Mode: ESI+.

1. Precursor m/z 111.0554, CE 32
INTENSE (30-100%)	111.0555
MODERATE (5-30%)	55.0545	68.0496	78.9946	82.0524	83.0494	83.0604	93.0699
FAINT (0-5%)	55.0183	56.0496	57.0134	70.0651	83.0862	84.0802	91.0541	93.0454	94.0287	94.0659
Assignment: Precursor loses CO to 83.0604, HNCO to 68.0496. Likely formula C5H6N2O ([M+H]+, ion C5H7N2O+). Estimated probability 0.84. The spectrum may be mixed. Elutes at 9.1 min.
Candidates for C5H6N2O [M+H]+, with the chance of each: Imidazole-4-acetaldehyde, O=CCc1c[nH]cn1 (0.44) | not listed (0.56)

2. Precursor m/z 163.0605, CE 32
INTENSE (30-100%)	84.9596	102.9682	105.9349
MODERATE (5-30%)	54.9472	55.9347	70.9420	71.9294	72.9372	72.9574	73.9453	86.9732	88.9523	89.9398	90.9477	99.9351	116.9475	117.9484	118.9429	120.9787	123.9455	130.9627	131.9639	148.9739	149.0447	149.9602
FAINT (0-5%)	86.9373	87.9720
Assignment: Likely inorganic or metal-containing ion. Estimated probability 0.80. The spectrum may be mixed. Elutes at 9.1 min.

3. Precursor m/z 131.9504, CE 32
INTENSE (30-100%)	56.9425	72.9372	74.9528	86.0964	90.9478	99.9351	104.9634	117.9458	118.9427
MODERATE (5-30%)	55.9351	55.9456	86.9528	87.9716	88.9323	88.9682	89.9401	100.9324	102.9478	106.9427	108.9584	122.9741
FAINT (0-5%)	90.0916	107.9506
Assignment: Likely inorganic or metal-containing ion. Estimated probability 0.80. The spectrum may be mixed. Elutes at 9.1 min.

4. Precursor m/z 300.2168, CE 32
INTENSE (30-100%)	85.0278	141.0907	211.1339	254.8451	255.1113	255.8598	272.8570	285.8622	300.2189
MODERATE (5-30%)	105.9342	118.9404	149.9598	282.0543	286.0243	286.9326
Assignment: The ion is C16H30NO4+. This scan alone may not settle the call. Much of the strong signal is not assigned to this ion. The spectrum may be mixed. Elutes at 9.2 min.

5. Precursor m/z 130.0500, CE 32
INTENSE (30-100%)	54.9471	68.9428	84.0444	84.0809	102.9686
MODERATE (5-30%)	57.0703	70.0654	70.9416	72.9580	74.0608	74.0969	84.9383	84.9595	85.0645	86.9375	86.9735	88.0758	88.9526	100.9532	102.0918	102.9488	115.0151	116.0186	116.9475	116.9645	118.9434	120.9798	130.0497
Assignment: Precursor loses CH2O2 to 84.0444. Likely formula C5H7NO3 ([M+H]+, ion C5H8NO3+). Much of the strong signal is not assigned to this ion. The spectrum may be mixed. Elutes at 9.1 min.

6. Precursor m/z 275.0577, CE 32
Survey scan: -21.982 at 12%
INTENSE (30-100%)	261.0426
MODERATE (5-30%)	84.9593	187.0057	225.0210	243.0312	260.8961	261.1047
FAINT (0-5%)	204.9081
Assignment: Precursor loses CH4O to 243.0312. Ranked ion formulas (unconfirmed): C10H12N4NaO2S+ 0.14. Elutes at 9.2 min.

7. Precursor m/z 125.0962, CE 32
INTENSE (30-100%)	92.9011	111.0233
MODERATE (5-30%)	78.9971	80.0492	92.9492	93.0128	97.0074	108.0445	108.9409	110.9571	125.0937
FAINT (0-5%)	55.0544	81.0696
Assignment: The ion is C8H13O+. This scan alone may not settle the call. Much of the strong signal is not assigned to this ion. The spectrum may be mixed. Elutes at 9.2 min.

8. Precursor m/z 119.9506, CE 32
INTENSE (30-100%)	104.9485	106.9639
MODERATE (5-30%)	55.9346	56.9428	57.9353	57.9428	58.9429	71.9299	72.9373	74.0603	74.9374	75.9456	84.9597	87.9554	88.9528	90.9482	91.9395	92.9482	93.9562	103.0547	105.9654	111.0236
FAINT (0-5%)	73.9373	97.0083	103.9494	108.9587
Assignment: Likely inorganic or metal-containing ion. Estimated probability 0.80. The spectrum may be mixed. Elutes at 9.1 min.

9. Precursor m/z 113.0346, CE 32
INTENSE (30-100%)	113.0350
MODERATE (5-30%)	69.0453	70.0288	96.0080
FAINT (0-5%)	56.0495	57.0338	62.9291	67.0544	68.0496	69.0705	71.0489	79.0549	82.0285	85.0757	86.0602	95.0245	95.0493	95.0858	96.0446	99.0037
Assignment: Precursor loses NH3 to 96.0080, HNCO to 70.0288. Tentatively Uracil, O=c1cc[nH]c(=O)[nH]1 (C4H4N2O2, [M+H]+). Estimated probability 0.65. The spectrum may be mixed. Elutes at 9.2 min.
Candidates for C4H4N2O2 [M+H]+, with the chance of each: Uracil, O=c1cc[nH]c(=O)[nH]1 (0.65) | not listed (0.35)

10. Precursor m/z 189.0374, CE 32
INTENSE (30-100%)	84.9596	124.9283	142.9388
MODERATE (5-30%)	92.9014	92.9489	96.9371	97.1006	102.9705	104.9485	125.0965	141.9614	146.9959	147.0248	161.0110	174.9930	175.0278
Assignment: Likely inorganic or metal-containing ion. Estimated probability 0.80. The spectrum may be mixed. Elutes at 9.2 min.

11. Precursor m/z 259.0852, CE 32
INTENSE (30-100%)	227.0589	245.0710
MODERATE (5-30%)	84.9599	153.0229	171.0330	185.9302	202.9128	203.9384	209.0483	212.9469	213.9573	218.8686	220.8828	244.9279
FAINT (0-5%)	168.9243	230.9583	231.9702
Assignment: Likely metal adduct ion. Estimated probability 0.89. Elutes at 9.1 min.

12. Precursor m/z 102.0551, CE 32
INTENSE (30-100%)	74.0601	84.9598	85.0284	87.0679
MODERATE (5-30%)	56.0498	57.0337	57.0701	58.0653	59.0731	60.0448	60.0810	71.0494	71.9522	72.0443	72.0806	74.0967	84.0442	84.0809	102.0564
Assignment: Precursor loses NH3 to 85.0284, CO to 74.0601. Likely formula C4H7NO2 ([M+H]+, ion C4H8NO2+). The spectrum may be mixed. Elutes at 9.1 min.

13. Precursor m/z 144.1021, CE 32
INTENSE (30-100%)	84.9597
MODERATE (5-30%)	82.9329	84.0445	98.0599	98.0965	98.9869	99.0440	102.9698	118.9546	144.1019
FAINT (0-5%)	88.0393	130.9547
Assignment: The ion is C7H14NO2+. Much of the strong signal is not assigned to this ion. The spectrum may be mixed. Elutes at 9.2 min.

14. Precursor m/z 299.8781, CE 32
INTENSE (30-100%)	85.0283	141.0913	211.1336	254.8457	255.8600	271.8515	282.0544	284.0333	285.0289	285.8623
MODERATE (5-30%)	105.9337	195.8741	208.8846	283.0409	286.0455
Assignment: By mass alone: 85.0283 C4H5O2+. Elutes at 9.2 min.

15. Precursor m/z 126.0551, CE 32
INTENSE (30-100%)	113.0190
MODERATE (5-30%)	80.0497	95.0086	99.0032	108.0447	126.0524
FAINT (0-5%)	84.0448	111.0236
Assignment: Ion formula probably C6H8NO2+. Much of the strong signal is not assigned to this ion. The spectrum may be mixed. Elutes at 9.1 min.

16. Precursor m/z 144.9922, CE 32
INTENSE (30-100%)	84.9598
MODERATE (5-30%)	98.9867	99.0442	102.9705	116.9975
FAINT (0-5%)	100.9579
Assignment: Likely inorganic or metal-containing ion. This scan alone may not settle the call. Estimated probability 0.78. The spectrum may be mixed. Elutes at 9.1 min.

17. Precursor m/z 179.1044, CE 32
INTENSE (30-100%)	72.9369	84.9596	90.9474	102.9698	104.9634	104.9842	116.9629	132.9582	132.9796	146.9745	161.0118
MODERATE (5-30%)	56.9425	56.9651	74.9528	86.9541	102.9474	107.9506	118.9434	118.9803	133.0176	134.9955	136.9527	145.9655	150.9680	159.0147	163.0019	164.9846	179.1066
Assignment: Ion formula probably C9H16NaO2+. This ion alone may not settle the call. Much of the strong signal is not assigned to this ion. The spectrum may be mixed. Elutes at 9.1 min.

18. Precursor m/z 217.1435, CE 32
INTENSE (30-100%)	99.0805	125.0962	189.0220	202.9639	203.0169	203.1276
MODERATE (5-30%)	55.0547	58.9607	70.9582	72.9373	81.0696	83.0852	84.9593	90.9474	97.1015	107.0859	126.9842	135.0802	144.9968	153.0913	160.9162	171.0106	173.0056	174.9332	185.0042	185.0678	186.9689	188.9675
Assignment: Likely formula C11H20O4 ([M+H]+, ion C11H21O4+). The spectrum may be mixed. Elutes at 9.1 min.

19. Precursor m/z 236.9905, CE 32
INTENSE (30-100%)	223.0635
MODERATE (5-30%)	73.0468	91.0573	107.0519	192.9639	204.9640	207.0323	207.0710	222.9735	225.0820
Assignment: Likely siloxane background ion. Estimated probability 0.95. The spectrum may be mixed. Elutes at 9.2 min.

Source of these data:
Organism or sample type: Homo sapiens
Instrument: Thermo Q Exactive HF-X Orbitrap
Sample: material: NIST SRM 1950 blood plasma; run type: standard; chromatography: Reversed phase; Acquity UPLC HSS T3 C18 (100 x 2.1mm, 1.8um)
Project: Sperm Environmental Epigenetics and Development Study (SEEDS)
